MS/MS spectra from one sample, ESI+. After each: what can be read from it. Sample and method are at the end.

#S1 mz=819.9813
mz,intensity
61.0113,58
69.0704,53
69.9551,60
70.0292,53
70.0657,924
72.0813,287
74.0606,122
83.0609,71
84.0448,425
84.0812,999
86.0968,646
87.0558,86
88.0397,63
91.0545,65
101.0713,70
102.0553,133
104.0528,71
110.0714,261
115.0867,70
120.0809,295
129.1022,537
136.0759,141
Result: Low-mass fragments fit 120.0809 C8H10N+, 115.0867 C5H11N2O+, 110.0714 C5H8N3+, 102.0553 C4H8NO2+, 101.0713 C4H9N2O+, 91.0545 C7H7+, 88.0397 C3H6NO2+, 87.0558 C3H7N2O+, 86.0968 C5H12N+, 84.0812 C5H10N+, 84.0448 C4H6NO+, 83.0609 C4H7N2+, 74.0606 C3H8NO+, 72.0813 C4H10N+, 70.0657 C4H8N+, 70.0292 C3H4NO+, 69.0704 C5H9+. Often a marker: 120.0809 (phenylalanine immonium), 110.0714 (histidine immonium), 86.0968 (leucine or isoleucine immonium); isomers are possible. Observed at 6.1 min.

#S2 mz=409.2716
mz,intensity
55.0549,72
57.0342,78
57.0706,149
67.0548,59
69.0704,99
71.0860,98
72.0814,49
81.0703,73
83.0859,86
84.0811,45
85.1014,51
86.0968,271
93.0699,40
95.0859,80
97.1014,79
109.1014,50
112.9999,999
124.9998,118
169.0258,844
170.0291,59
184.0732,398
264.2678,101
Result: Low-mass fragments fit 109.1014 C8H13+, 97.1014 C7H13+, 95.0859 C7H11+, 86.0968 C5H12N+, 85.1014 C6H13+, 83.0859 C6H11+, 81.0703 C6H9+, 71.0860 C5H11+, 69.0704 C5H9+, 67.0548 C5H7+, 57.0706 C4H9+, 57.0342 C3H5O+, 55.0549 C4H7+. Observed at 5.8 min.

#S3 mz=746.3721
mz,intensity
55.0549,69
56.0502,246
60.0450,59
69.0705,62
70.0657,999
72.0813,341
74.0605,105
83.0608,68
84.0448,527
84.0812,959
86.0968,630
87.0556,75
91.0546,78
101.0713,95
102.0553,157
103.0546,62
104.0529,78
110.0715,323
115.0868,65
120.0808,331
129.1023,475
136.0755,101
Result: Low-mass fragments fit 120.0808 C8H10N+, 115.0868 C5H11N2O+, 110.0715 C5H8N3+, 103.0546 C8H7+, 102.0553 C4H8NO2+, 101.0713 C4H9N2O+, 91.0546 C7H7+, 87.0556 C3H7N2O+, 86.0968 C5H12N+, 84.0812 C5H10N+, 84.0448 C4H6NO+, 83.0608 C4H7N2+, 74.0605 C3H8NO+, 72.0813 C4H10N+, 70.0657 C4H8N+, 69.0705 C5H9+, 60.0450 C2H6NO+, 56.0502 C3H6N+, 55.0549 C4H7+. Often a marker: 120.0808 (phenylalanine immonium), 110.0715 (histidine immonium), 84.0812 (lysine or pipecolate immonium); isomers are possible. Observed at 6.1 min.

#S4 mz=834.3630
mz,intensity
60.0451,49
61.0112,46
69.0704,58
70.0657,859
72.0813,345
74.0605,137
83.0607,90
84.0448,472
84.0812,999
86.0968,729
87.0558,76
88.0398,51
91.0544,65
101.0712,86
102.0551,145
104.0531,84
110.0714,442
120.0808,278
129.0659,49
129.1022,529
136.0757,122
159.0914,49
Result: Low-mass fragments fit 120.0808 C8H10N+, 110.0714 C5H8N3+, 102.0551 C4H8NO2+, 101.0712 C4H9N2O+, 91.0544 C7H7+, 88.0398 C3H6NO2+, 87.0558 C3H7N2O+, 86.0968 C5H12N+, 84.0812 C5H10N+, 84.0448 C4H6NO+, 83.0607 C4H7N2+, 74.0605 C3H8NO+, 72.0813 C4H10N+, 70.0657 C4H8N+, 69.0704 C5H9+. Often a marker: 120.0808 (phenylalanine immonium), 110.0714 (histidine immonium), 86.0968 (leucine or isoleucine immonium); isomers are possible. Observed at 6.1 min.

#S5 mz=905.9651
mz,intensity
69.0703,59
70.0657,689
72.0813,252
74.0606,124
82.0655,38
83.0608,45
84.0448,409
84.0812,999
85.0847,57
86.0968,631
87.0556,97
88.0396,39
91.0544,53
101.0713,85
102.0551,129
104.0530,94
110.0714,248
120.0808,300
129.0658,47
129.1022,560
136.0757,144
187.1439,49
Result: Low-mass fragments fit 120.0808 C8H10N+, 110.0714 C5H8N3+, 102.0551 C4H8NO2+, 101.0713 C4H9N2O+, 91.0544 C7H7+, 87.0556 C3H7N2O+, 86.0968 C5H12N+, 84.0812 C5H10N+, 84.0448 C4H6NO+, 74.0606 C3H8NO+, 72.0813 C4H10N+, 70.0657 C4H8N+, 69.0703 C5H9+. Often a marker: 120.0808 (phenylalanine immonium), 110.0714 (histidine immonium), 86.0968 (leucine or isoleucine immonium); isomers are possible. Observed at 6.1 min.

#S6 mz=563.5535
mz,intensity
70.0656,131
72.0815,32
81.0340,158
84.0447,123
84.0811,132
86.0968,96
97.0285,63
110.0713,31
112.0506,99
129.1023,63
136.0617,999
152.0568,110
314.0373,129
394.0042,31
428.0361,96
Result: Low-mass fragments fit 112.0506 C4H6N3O+, 86.0968 C5H12N+, 84.0811 C5H10N+, 84.0447 C4H6NO+, 81.0340 C5H5O+, 70.0656 C4H8N+. Observed at 6.2 min.

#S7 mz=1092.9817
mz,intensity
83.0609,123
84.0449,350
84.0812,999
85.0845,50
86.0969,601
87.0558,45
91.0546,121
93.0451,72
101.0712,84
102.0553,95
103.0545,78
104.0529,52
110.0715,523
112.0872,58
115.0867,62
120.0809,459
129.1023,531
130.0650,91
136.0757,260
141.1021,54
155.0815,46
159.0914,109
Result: Low-mass fragments fit 159.0914 C10H11N2+, 130.0650 C9H8N+, 120.0809 C8H10N+, 115.0867 C5H11N2O+, 112.0872 C5H10N3+, 110.0715 C5H8N3+, 103.0545 C8H7+, 102.0553 C4H8NO2+, 101.0712 C4H9N2O+, 93.0451 C5H5N2+, 91.0546 C7H7+, 86.0969 C5H12N+, 84.0812 C5H10N+, 84.0449 C4H6NO+, 83.0609 C4H7N2+. Often a marker: 120.0809 (phenylalanine immonium), 110.0715 (histidine immonium), 86.0969 (leucine or isoleucine immonium); isomers are possible. Observed at 6.0 min.

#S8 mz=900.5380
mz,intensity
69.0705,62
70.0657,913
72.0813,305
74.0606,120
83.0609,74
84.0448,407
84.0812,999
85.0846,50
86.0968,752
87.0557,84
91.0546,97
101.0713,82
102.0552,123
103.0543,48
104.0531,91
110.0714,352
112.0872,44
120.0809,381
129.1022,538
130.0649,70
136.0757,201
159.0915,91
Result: Low-mass fragments fit 159.0915 C10H11N2+, 130.0649 C9H8N+, 120.0809 C8H10N+, 110.0714 C5H8N3+, 102.0552 C4H8NO2+, 101.0713 C4H9N2O+, 91.0546 C7H7+, 87.0557 C3H7N2O+, 86.0968 C5H12N+, 84.0812 C5H10N+, 84.0448 C4H6NO+, 83.0609 C4H7N2+, 74.0606 C3H8NO+, 72.0813 C4H10N+, 70.0657 C4H8N+, 69.0705 C5H9+. Often a marker: 120.0809 (phenylalanine immonium), 110.0714 (histidine immonium), 86.0968 (leucine or isoleucine immonium); isomers are possible. Observed at 5.9 min.

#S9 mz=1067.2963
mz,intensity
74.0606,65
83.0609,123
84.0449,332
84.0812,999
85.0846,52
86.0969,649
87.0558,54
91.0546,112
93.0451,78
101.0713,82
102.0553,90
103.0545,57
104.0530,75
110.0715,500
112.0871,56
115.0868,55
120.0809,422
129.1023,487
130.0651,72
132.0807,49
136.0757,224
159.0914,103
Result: Low-mass fragments fit 159.0914 C10H11N2+, 130.0651 C9H8N+, 120.0809 C8H10N+, 115.0868 C5H11N2O+, 112.0871 C5H10N3+, 110.0715 C5H8N3+, 103.0545 C8H7+, 102.0553 C4H8NO2+, 101.0713 C4H9N2O+, 93.0451 C5H5N2+, 91.0546 C7H7+, 87.0558 C3H7N2O+, 86.0969 C5H12N+, 84.0812 C5H10N+, 84.0449 C4H6NO+, 83.0609 C4H7N2+, 74.0606 C3H8NO+. Often a marker: 120.0809 (phenylalanine immonium), 110.0715 (histidine immonium), 86.0969 (leucine or isoleucine immonium); isomers are possible. Observed at 6.0 min.

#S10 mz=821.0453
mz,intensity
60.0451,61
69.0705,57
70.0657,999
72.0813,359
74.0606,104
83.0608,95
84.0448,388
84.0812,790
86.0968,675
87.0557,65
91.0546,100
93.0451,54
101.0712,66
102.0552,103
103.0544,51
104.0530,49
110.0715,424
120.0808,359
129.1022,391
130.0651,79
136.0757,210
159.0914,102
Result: Low-mass fragments fit 159.0914 C10H11N2+, 130.0651 C9H8N+, 120.0808 C8H10N+, 110.0715 C5H8N3+, 103.0544 C8H7+, 102.0552 C4H8NO2+, 101.0712 C4H9N2O+, 93.0451 C5H5N2+, 91.0546 C7H7+, 87.0557 C3H7N2O+, 86.0968 C5H12N+, 84.0812 C5H10N+, 84.0448 C4H6NO+, 83.0608 C4H7N2+, 74.0606 C3H8NO+, 72.0813 C4H10N+, 70.0657 C4H8N+, 69.0705 C5H9+, 60.0451 C2H6NO+. Often a marker: 120.0808 (phenylalanine immonium), 110.0715 (histidine immonium), 84.0812 (lysine or pipecolate immonium); isomers are possible. Observed at 5.9 min.

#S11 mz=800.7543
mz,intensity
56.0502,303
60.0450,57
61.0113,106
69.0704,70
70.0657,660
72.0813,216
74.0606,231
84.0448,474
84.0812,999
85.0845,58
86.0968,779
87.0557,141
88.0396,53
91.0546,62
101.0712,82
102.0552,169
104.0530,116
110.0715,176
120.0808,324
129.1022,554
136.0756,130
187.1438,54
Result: Low-mass fragments fit 120.0808 C8H10N+, 110.0715 C5H8N3+, 102.0552 C4H8NO2+, 101.0712 C4H9N2O+, 91.0546 C7H7+, 88.0396 C3H6NO2+, 87.0557 C3H7N2O+, 86.0968 C5H12N+, 84.0812 C5H10N+, 84.0448 C4H6NO+, 74.0606 C3H8NO+, 72.0813 C4H10N+, 70.0657 C4H8N+, 69.0704 C5H9+, 60.0450 C2H6NO+, 56.0502 C3H6N+. Often a marker: 120.0808 (phenylalanine immonium), 110.0715 (histidine immonium), 86.0968 (leucine or isoleucine immonium); isomers are possible. Observed at 6.1 min.

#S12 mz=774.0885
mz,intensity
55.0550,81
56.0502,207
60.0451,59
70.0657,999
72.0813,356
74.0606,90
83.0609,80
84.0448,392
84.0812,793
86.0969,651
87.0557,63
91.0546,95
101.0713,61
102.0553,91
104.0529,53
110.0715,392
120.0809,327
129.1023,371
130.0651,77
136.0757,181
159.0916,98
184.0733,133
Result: Low-mass fragments fit 159.0916 C10H11N2+, 130.0651 C9H8N+, 120.0809 C8H10N+, 110.0715 C5H8N3+, 102.0553 C4H8NO2+, 101.0713 C4H9N2O+, 91.0546 C7H7+, 87.0557 C3H7N2O+, 86.0969 C5H12N+, 84.0812 C5H10N+, 84.0448 C4H6NO+, 83.0609 C4H7N2+, 74.0606 C3H8NO+, 72.0813 C4H10N+, 70.0657 C4H8N+, 60.0451 C2H6NO+, 56.0502 C3H6N+, 55.0550 C4H7+. Often a marker: 120.0809 (phenylalanine immonium), 110.0715 (histidine immonium), 84.0812 (lysine or pipecolate immonium); isomers are possible. Observed at 5.9 min.

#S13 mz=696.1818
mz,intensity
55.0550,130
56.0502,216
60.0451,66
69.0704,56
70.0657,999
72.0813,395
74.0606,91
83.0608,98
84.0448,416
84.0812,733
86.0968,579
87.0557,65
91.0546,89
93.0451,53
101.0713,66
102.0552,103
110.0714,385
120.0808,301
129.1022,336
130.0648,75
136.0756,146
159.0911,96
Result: Low-mass fragments fit 130.0648 C9H8N+, 120.0808 C8H10N+, 110.0714 C5H8N3+, 102.0552 C4H8NO2+, 101.0713 C4H9N2O+, 93.0451 C5H5N2+, 91.0546 C7H7+, 87.0557 C3H7N2O+, 86.0968 C5H12N+, 84.0812 C5H10N+, 84.0448 C4H6NO+, 83.0608 C4H7N2+, 74.0606 C3H8NO+, 72.0813 C4H10N+, 70.0657 C4H8N+, 69.0704 C5H9+, 60.0451 C2H6NO+, 56.0502 C3H6N+, 55.0550 C4H7+. Often a marker: 120.0808 (phenylalanine immonium), 110.0714 (histidine immonium), 86.0968 (leucine or isoleucine immonium); isomers are possible. Observed at 6.0 min.

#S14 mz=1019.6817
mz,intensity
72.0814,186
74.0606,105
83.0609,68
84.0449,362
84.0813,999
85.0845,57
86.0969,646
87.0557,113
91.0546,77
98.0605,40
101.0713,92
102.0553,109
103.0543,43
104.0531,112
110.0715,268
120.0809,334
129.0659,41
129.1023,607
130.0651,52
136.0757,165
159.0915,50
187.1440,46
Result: Low-mass fragments fit 159.0915 C10H11N2+, 130.0651 C9H8N+, 120.0809 C8H10N+, 110.0715 C5H8N3+, 102.0553 C4H8NO2+, 101.0713 C4H9N2O+, 91.0546 C7H7+, 87.0557 C3H7N2O+, 86.0969 C5H12N+, 84.0813 C5H10N+, 84.0449 C4H6NO+, 83.0609 C4H7N2+, 74.0606 C3H8NO+, 72.0814 C4H10N+. Often a marker: 120.0809 (phenylalanine immonium), 110.0715 (histidine immonium), 86.0969 (leucine or isoleucine immonium); isomers are possible. Observed at 5.9 min.

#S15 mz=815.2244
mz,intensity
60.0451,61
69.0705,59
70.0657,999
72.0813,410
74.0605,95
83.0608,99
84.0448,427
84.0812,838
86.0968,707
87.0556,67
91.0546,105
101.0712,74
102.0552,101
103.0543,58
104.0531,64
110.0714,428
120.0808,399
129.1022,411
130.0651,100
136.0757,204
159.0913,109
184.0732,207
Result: Low-mass fragments fit 159.0913 C10H11N2+, 130.0651 C9H8N+, 120.0808 C8H10N+, 110.0714 C5H8N3+, 103.0543 C8H7+, 102.0552 C4H8NO2+, 101.0712 C4H9N2O+, 91.0546 C7H7+, 87.0556 C3H7N2O+, 86.0968 C5H12N+, 84.0812 C5H10N+, 84.0448 C4H6NO+, 83.0608 C4H7N2+, 74.0605 C3H8NO+, 72.0813 C4H10N+, 70.0657 C4H8N+, 69.0705 C5H9+, 60.0451 C2H6NO+. Often a marker: 120.0808 (phenylalanine immonium), 110.0714 (histidine immonium), 84.0812 (lysine or pipecolate immonium); isomers are possible. Observed at 6.0 min.

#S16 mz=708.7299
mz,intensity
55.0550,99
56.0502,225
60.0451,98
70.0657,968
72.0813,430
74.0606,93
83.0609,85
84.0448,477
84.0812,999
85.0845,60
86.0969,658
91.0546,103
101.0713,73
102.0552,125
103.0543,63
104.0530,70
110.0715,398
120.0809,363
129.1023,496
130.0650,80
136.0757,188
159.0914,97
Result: Low-mass fragments fit 159.0914 C10H11N2+, 130.0650 C9H8N+, 120.0809 C8H10N+, 110.0715 C5H8N3+, 103.0543 C8H7+, 102.0552 C4H8NO2+, 101.0713 C4H9N2O+, 91.0546 C7H7+, 86.0969 C5H12N+, 84.0812 C5H10N+, 84.0448 C4H6NO+, 83.0609 C4H7N2+, 74.0606 C3H8NO+, 72.0813 C4H10N+, 70.0657 C4H8N+, 60.0451 C2H6NO+, 56.0502 C3H6N+, 55.0550 C4H7+. Often a marker: 120.0809 (phenylalanine immonium), 110.0715 (histidine immonium), 84.0812 (lysine or pipecolate immonium); isomers are possible. Observed at 5.9 min.

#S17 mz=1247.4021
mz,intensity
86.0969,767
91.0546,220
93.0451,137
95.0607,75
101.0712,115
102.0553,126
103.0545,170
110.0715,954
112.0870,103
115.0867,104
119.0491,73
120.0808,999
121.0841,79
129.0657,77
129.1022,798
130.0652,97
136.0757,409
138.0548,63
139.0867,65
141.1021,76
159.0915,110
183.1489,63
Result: Low-mass fragments fit 159.0915 C10H11N2+, 130.0652 C9H8N+, 129.0657 C5H9N2O2+, 120.0808 C8H10N+, 115.0867 C5H11N2O+, 112.0870 C5H10N3+, 110.0715 C5H8N3+, 103.0545 C8H7+, 102.0553 C4H8NO2+, 101.0712 C4H9N2O+, 95.0607 C5H7N2+, 93.0451 C5H5N2+, 91.0546 C7H7+, 86.0969 C5H12N+. Often a marker: 120.0808 (phenylalanine immonium), 110.0715 (histidine immonium), 91.0546 (benzyl or tropylium); isomers are possible. Observed at 6.0 min.

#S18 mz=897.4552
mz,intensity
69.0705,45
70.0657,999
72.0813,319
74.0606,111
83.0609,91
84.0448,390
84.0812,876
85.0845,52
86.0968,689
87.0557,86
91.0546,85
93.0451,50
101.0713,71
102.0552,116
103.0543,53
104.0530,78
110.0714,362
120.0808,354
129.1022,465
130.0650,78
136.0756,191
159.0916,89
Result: Low-mass fragments fit 159.0916 C10H11N2+, 130.0650 C9H8N+, 120.0808 C8H10N+, 110.0714 C5H8N3+, 103.0543 C8H7+, 102.0552 C4H8NO2+, 101.0713 C4H9N2O+, 93.0451 C5H5N2+, 91.0546 C7H7+, 87.0557 C3H7N2O+, 86.0968 C5H12N+, 84.0812 C5H10N+, 84.0448 C4H6NO+, 83.0609 C4H7N2+, 74.0606 C3H8NO+, 72.0813 C4H10N+, 70.0657 C4H8N+. Often a marker: 120.0808 (phenylalanine immonium), 110.0714 (histidine immonium), 86.0968 (leucine or isoleucine immonium); isomers are possible. Observed at 6.0 min.

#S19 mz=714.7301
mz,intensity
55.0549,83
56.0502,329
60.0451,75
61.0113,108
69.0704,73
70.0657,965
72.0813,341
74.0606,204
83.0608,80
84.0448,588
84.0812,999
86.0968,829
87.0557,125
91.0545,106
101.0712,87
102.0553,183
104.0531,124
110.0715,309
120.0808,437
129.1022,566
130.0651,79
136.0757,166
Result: Low-mass fragments fit 130.0651 C9H8N+, 120.0808 C8H10N+, 110.0715 C5H8N3+, 102.0553 C4H8NO2+, 101.0712 C4H9N2O+, 91.0545 C7H7+, 87.0557 C3H7N2O+, 86.0968 C5H12N+, 84.0812 C5H10N+, 84.0448 C4H6NO+, 83.0608 C4H7N2+, 74.0606 C3H8NO+, 72.0813 C4H10N+, 70.0657 C4H8N+, 69.0704 C5H9+, 60.0451 C2H6NO+, 56.0502 C3H6N+, 55.0549 C4H7+. Often a marker: 120.0808 (phenylalanine immonium), 110.0715 (histidine immonium), 86.0968 (leucine or isoleucine immonium); isomers are possible. Observed at 5.9 min.

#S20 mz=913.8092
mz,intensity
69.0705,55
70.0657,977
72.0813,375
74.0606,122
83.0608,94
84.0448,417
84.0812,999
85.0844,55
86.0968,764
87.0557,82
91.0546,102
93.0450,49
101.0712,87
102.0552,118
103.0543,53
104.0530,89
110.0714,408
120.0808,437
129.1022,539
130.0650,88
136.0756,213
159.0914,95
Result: Low-mass fragments fit 159.0914 C10H11N2+, 130.0650 C9H8N+, 120.0808 C8H10N+, 110.0714 C5H8N3+, 103.0543 C8H7+, 102.0552 C4H8NO2+, 101.0712 C4H9N2O+, 91.0546 C7H7+, 87.0557 C3H7N2O+, 86.0968 C5H12N+, 84.0812 C5H10N+, 84.0448 C4H6NO+, 83.0608 C4H7N2+, 74.0606 C3H8NO+, 72.0813 C4H10N+, 70.0657 C4H8N+, 69.0705 C5H9+. Often a marker: 120.0808 (phenylalanine immonium), 110.0714 (histidine immonium), 86.0968 (leucine or isoleucine immonium); isomers are possible. Observed at 6.0 min.

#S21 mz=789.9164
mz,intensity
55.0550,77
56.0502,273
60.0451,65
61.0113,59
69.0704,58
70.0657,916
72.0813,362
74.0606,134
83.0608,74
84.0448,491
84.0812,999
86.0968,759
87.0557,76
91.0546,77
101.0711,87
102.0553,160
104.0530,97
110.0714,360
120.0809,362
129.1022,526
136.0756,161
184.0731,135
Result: Low-mass fragments fit 120.0809 C8H10N+, 110.0714 C5H8N3+, 102.0553 C4H8NO2+, 101.0711 C4H9N2O+, 91.0546 C7H7+, 87.0557 C3H7N2O+, 86.0968 C5H12N+, 84.0812 C5H10N+, 84.0448 C4H6NO+, 83.0608 C4H7N2+, 74.0606 C3H8NO+, 72.0813 C4H10N+, 70.0657 C4H8N+, 69.0704 C5H9+, 60.0451 C2H6NO+, 56.0502 C3H6N+, 55.0550 C4H7+. Often a marker: 120.0809 (phenylalanine immonium), 110.0714 (histidine immonium), 84.0812 (lysine or pipecolate immonium); isomers are possible. Observed at 6.1 min.

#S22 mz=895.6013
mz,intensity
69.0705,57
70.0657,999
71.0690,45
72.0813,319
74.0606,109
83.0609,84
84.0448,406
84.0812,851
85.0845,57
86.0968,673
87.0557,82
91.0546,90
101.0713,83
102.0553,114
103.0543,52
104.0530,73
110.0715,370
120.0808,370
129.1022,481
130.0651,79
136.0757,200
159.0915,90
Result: Low-mass fragments fit 159.0915 C10H11N2+, 130.0651 C9H8N+, 120.0808 C8H10N+, 110.0715 C5H8N3+, 103.0543 C8H7+, 102.0553 C4H8NO2+, 101.0713 C4H9N2O+, 91.0546 C7H7+, 87.0557 C3H7N2O+, 86.0968 C5H12N+, 84.0812 C5H10N+, 84.0448 C4H6NO+, 83.0609 C4H7N2+, 74.0606 C3H8NO+, 72.0813 C4H10N+, 70.0657 C4H8N+, 69.0705 C5H9+. Often a marker: 120.0808 (phenylalanine immonium), 110.0715 (histidine immonium), 86.0968 (leucine or isoleucine immonium); isomers are possible. Observed at 5.9 min.

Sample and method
Sample origin: Mus musculus
MS platform: Q Exactive Plus
Preparation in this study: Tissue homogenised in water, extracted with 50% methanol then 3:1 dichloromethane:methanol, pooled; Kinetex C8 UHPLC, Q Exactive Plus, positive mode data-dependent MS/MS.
Time: 17 days after infection
Treatment: infected, vehicle (water)
Method: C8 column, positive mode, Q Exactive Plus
Strain: C3H/HeJ
Health: acute Chagas disease
Material: oesophagus
Data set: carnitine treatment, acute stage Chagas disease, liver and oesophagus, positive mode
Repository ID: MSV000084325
